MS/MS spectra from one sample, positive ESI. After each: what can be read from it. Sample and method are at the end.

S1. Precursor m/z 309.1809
Masse 55.055, Int. 301 = C4H7+
Masse 70.065, Int. 131 = C4H8N+
Masse 83.049, Int. 135 = C5H7O+
Masse 101.060, Int. 315 = C5H9O2+
Masse 116.071, Int. 102 = C5H10NO2+
Masse 120.081, Int. 66 = C8H10N+
Masse 123.080, Int. 56 = C8H11O+
Masse 127.039, Int. 74 = C6H7O3+
Masse 127.113, Int. 56 = C8H15O+
Masse 150.055, Int. 63 = C8H8NO2+
Masse 163.123, Int. 171 = C10H15N2+
Masse 164.071, Int. 62 = C9H10NO2+
Masse 184.097, Int. 219 = C9H14NO3+
Masse 191.118, Int. 262 = C11H15N2O+
Masse 192.066, Int. 263 = C10H10NO3+
Masse 192.885, Int. 56
Masse 209.128, Int. 251 = C11H17N2O2+
Masse 209.154, Int. 141 = C13H21O2+
Masse 210.077, Int. 102 = C10H12NO4+
Masse 211.106, Int. 81
Masse 227.164, Int. 57 = C13H23O3+
Masse 250.108, Int. 68 = C13H16NO4+
Masse 260.103, Int. 129
Masse 265.119, Int. 57 = C13H17N2O4+
Masse 278.114, Int. 100
Masse 292.118, Int. 132
Masse 293.150, Int. 56 = C15H21N2O4+
Masse 309.181, Int. 999 = precursor
-> Tentative composition C16H25N2O4+. (p = 0.60). Observed at 1.9 min.

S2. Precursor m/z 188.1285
Masse 55.055, Int. 78 = C4H7+
Masse 69.070, Int. 23
Masse 71.086, Int. 177 = C5H11+ (piece *CCCCC)
Masse 74.024, Int. 999 = C2H4NO2+
Masse 97.101, Int. 157 = C7H13+
Masse 99.081, Int. 283 = C6H11O+ (piece *C(=O)CCCCC)
Masse 115.112, Int. 418 = C7H15O+ (piece *CC(=O)CCCCC)
Masse 116.115, Int. 34
Masse 142.123, Int. 341 = C8H16NO+
Masse 143.126, Int. 31
Masse 144.081, Int. 20
Masse 188.128, Int. 37 = precursor
-> [M+H]+ of C9H17NO3, probably 2-amino-4-oxononanoic acid, CCCCCC(=O)CC(N)C(=O)O. Likely class: Carboxylic acids and derivatives. (p = 0.70). Observed at 1.9 min.
Structure candidates for C9H17NO3 [M+H]+, most likely first: 2-amino-4-oxononanoic acid, CCCCCC(=O)CC(N)C(=O)O 0.70 | other 0.30

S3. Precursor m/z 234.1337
Masse 72.045, Int. 62 = C3H6NO+
Masse 85.065, Int. 43 = C5H9O+
Masse 87.044, Int. 39
Masse 88.039, Int. 83 = C3H6NO2+
Masse 90.055, Int. 30
Masse 95.049, Int. 21
Masse 103.075, Int. 48 = C5H11O2+
Masse 104.071, Int. 999 = C4H10NO2+
Masse 105.074, Int. 53
Masse 116.034, Int. 39
Masse 124.076, Int. 53 = C7H10NO+
Masse 130.050, Int. 50 = C5H8NO3+
Masse 139.076, Int. 25
Masse 142.087, Int. 21
Masse 153.091, Int. 25
Masse 180.111, Int. 27
Masse 181.086, Int. 21
Masse 184.097, Int. 63 = C9H14NO3+
Masse 198.113, Int. 46 = C10H16NO3+
Masse 202.108, Int. 100 = C9H16NO4+
Masse 216.123, Int. 143 = C10H18NO4+
Masse 217.127, Int. 20
Masse 234.134, Int. 141 = precursor
-> [M+H]+ of C10H19NO5; best candidate, uncertain: Methyl pantothenate, COC(=O)CCNC(=O)C(O)C(C)(C)CO. Likely class: Carboxylic acids and derivatives. (p = 0.64). Observed at 1.9 min.
Structure candidates for C10H19NO5 [M+H]+, most likely first: Methyl pantothenate, COC(=O)CCNC(=O)C(O)C(C)(C)CO 0.64 | other 0.36

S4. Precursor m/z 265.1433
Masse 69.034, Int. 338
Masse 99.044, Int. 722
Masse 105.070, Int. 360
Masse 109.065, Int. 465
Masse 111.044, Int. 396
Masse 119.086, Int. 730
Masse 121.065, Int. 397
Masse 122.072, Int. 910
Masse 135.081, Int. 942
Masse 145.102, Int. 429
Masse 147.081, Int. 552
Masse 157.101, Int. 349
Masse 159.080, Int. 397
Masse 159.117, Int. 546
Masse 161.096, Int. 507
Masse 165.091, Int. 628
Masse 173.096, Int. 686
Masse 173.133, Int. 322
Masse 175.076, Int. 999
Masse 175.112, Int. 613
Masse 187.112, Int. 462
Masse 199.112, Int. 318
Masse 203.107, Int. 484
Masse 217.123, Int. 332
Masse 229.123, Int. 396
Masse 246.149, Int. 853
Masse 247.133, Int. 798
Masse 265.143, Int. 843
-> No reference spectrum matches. Formula: undetermined. Neutral losses: H2O to 247.133, 2 H2O to 229.123, C6H10O4 to 119.086. By mass alone: 173.133 C13H17+, 159.117 C12H15+, 157.101 C12H13+, 145.102 C11H13+, 135.081 C9H11O+, 122.072 C6H8N3+, 121.065 C8H9O+, 119.086 C9H11+, 111.044 C6H7O2+, 109.065 C7H9O+, 105.070 C8H9+, 99.044 C5H7O2+, 69.034 C4H5O+. Observed at 1.9 min.

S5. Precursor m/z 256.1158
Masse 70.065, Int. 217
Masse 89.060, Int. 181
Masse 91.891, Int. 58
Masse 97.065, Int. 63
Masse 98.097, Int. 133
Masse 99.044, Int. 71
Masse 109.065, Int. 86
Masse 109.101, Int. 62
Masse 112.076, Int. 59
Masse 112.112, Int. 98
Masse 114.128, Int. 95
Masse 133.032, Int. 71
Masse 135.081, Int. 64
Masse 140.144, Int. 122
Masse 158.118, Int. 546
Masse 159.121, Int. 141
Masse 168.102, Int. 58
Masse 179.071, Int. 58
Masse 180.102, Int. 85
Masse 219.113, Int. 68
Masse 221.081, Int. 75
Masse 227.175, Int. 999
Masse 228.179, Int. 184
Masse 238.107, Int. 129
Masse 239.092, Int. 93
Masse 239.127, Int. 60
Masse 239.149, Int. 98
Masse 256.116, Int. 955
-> Tentative composition C10H19NNaO5+. A better scan would help confirm this. Observed at 1.9 min.

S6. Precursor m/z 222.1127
Masse 58.066, Int. 478 = C3H8N+
Masse 59.073, Int. 44
Masse 60.081, Int. 40 = C3H10N+
Masse 81.070, Int. 33 = C6H9+
Masse 86.097, Int. 73 = C5H12N+
Masse 91.054, Int. 116 = C7H7+
Masse 93.070, Int. 55 = C7H9+
Masse 113.964, Int. 49
Masse 119.049, Int. 395 = C8H7O+
Masse 120.053, Int. 30
Masse 121.065, Int. 54 = C8H9O+
Masse 124.076, Int. 37 = C7H10NO+
Masse 135.044, Int. 111 = C8H7O2+
Masse 136.112, Int. 37 = C9H14N+
Masse 141.959, Int. 27
Masse 155.975, Int. 42
Masse 163.039, Int. 147 = C9H7O3+
Masse 163.123, Int. 499
Masse 164.126, Int. 40
Masse 165.055, Int. 108 = C9H9O3+
Masse 176.071, Int. 37 = C10H10NO2+
Masse 178.123, Int. 417 = C11H16NO+
Masse 179.126, Int. 64
Masse 200.973, Int. 57
Masse 204.066, Int. 150
Masse 205.086, Int. 30 = C12H13O3+
Masse 205.145, Int. 49
Masse 222.113, Int. 999 = precursor
-> Tentative composition C12H16NO3+. (p = 0.84). Observed at 1.9 min.

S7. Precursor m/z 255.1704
Masse 70.065, Int. 139 = C4H8N+
Masse 87.044, Int. 37
Masse 89.060, Int. 86
Masse 95.086, Int. 32
Masse 98.097, Int. 56 = C6H12N+
Masse 101.060, Int. 55 = C5H9O2+
Masse 112.112, Int. 68 = C7H14N+
Masse 114.128, Int. 41 = C7H16N+
Masse 123.081, Int. 38
Masse 133.032, Int. 37
Masse 136.076, Int. 79 = C8H10NO+
Masse 137.096, Int. 58 = C9H13O+
Masse 138.092, Int. 37
Masse 139.076, Int. 32
Masse 158.118, Int. 494 = C8H16NO2+
Masse 159.121, Int. 49
Masse 180.102, Int. 60 = C10H14NO2+
Masse 181.097, Int. 36
Masse 181.170, Int. 90 = C11H21N2+
Masse 191.118, Int. 32
Masse 210.113, Int. 45 = C11H16NO3+
Masse 219.113, Int. 45
Masse 221.117, Int. 31
Masse 227.176, Int. 999 = C12H23N2O2+
Masse 228.179, Int. 115
Masse 238.107, Int. 64
Masse 239.149, Int. 69
Masse 255.170, Int. 781 = precursor
-> Tentative composition C13H23N2O3+. (p = 0.72). Observed at 2.0 min.

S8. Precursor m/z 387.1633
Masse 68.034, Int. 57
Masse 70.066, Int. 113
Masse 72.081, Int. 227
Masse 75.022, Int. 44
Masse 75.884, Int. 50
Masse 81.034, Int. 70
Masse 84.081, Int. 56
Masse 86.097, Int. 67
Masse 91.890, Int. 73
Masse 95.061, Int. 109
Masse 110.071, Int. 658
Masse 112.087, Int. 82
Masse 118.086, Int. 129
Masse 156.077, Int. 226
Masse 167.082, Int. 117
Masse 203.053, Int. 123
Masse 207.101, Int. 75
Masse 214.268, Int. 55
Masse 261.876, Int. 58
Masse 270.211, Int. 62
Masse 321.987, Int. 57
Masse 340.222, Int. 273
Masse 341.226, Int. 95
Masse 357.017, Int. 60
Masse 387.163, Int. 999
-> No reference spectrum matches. Formula: undetermined. Neutral losses: C6H12O6 to 207.101. By mass alone: 167.082 C8H11N2O2+, 156.077 C6H10N3O2+, 118.086 C5H12NO2+, 112.087 C5H10N3+, 110.071 C5H8N3+, 95.061 C5H7N2+, 86.097 C5H12N+, 84.081 C5H10N+, 81.034 C5H5O+, 72.081 C4H10N+, 70.066 C4H8N+. Observed at 2.0 min.

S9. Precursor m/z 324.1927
Masse 70.065, Int. 59 = C4H8N+
Masse 83.049, Int. 21
Masse 101.060, Int. 22
Masse 107.060, Int. 37
Masse 116.071, Int. 28
Masse 181.050, Int. 23
Masse 189.103, Int. 45 = C11H13N2O+
Masse 207.113, Int. 999 = C11H15N2O2+
Masse 208.097, Int. 20
Masse 208.117, Int. 110
Masse 209.129, Int. 20
Masse 225.124, Int. 30
Masse 278.113, Int. 22
Masse 279.171, Int. 54 = C15H23N2O3+
Masse 306.182, Int. 82 = C16H24N3O3+
-> Tentative composition C16H26N3O4+. (p = 0.79). Observed at 2.0 min.

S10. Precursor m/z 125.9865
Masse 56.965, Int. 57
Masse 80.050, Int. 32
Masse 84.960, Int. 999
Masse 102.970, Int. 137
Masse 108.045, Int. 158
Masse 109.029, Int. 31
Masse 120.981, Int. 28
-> Reads as calcium adduct ion (CaC3H4NO2+). (p = 0.65). Observed at 2.0 min.

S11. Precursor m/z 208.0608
Masse 59.050, Int. 42
Masse 69.034, Int. 35
Masse 84.960, Int. 98
Masse 87.044, Int. 41 = C4H7O2+
Masse 91.054, Int. 25
Masse 93.070, Int. 26
Masse 94.065, Int. 30
Masse 99.044, Int. 31
Masse 107.086, Int. 35
Masse 123.081, Int. 49
Masse 125.987, Int. 38
Masse 131.086, Int. 27
Masse 133.102, Int. 26
Masse 143.997, Int. 51
Masse 149.060, Int. 54 = C9H9O2+
Masse 149.096, Int. 34
Masse 151.112, Int. 39
Masse 162.055, Int. 999 = C9H8NO2+
Masse 163.058, Int. 100
Masse 163.075, Int. 30
Masse 163.123, Int. 29
Masse 164.071, Int. 27
Masse 164.107, Int. 43
Masse 177.055, Int. 30
Masse 190.086, Int. 29
Masse 190.123, Int. 31
Masse 192.102, Int. 34
Masse 208.061, Int. 222 = precursor
-> Ion C10H10NO4+, likely [M+H]+ of C10H9NO4; structure open. (p = 0.86). Observed at 2.0 min.

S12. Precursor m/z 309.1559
Masse 70.066, Int. 594 = C4H8N+
Masse 81.034, Int. 175 = C5H5O+
Masse 84.081, Int. 289 = C5H10N+
Masse 85.065, Int. 188 = C5H9O+
Masse 96.045, Int. 230 = C5H6NO+
Masse 97.065, Int. 137 = C6H9O+
Masse 99.044, Int. 106 = C5H7O2+
Masse 101.060, Int. 125 = C5H9O2+
Masse 116.071, Int. 187 = C5H10NO2+
Masse 125.096, Int. 108 = C8H13O+
Masse 130.087, Int. 339 = C6H12NO2+
Masse 137.097, Int. 117 = C9H13O+
Masse 138.053, Int. 100
Masse 184.097, Int. 142 = C9H14NO3+
Masse 184.109, Int. 781 = C8H14N3O2+
Masse 192.066, Int. 142 = C10H10NO3+
Masse 192.113, Int. 160 = C10H14N3O+
Masse 194.082, Int. 118 = C10H12NO3+
Masse 195.113, Int. 371 = C10H15N2O2+
Masse 199.120, Int. 103 = C8H15N4O2+
Masse 209.154, Int. 110
Masse 210.113, Int. 110 = C11H16NO3+
Masse 211.106, Int. 654
Masse 218.082, Int. 140 = C12H12NO3+
Masse 261.008, Int. 176
Masse 264.087, Int. 139
Masse 291.133, Int. 113
Masse 309.156, Int. 999 = precursor
-> Tentative composition C14H21N4O4+. (p = 0.58). Observed at 2.0 min.

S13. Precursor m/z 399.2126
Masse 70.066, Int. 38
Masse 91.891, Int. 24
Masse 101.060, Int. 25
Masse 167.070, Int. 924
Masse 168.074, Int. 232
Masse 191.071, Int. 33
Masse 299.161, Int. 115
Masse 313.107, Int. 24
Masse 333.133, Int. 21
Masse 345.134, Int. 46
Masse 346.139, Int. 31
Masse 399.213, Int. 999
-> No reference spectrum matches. Formula candidates: C19H31N2O7+ 0.40. Observed at 2.0 min.

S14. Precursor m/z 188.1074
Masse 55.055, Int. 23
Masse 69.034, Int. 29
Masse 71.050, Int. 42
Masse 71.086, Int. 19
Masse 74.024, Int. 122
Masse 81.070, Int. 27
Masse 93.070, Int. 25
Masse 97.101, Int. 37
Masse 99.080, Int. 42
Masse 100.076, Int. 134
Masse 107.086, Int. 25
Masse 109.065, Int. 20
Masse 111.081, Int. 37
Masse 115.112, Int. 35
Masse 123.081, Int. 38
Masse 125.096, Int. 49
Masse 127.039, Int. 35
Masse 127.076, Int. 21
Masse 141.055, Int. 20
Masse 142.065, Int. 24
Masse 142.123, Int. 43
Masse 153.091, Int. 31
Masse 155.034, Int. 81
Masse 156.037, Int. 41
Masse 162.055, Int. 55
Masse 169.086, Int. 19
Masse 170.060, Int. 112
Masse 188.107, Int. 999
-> Tentative composition C12H14NO+. The call may need more than this one scan. Observed at 2.0 min.

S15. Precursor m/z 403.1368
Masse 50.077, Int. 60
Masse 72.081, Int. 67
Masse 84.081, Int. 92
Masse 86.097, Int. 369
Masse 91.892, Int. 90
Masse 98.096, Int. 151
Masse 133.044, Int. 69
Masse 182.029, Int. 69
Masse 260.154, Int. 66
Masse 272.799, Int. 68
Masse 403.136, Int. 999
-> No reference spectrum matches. Formula: undetermined. By mass alone: 98.096 C6H12N+, 86.097 C5H12N+, 84.081 C5H10N+, 72.081 C4H10N+. Observed at 2.0 min.

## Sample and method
Species: Homo sapiens
Instrument: Q Exactive
Study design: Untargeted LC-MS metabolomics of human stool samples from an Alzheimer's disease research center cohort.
Material: stool
Title: U19 Stanford ADRC Samples
Repository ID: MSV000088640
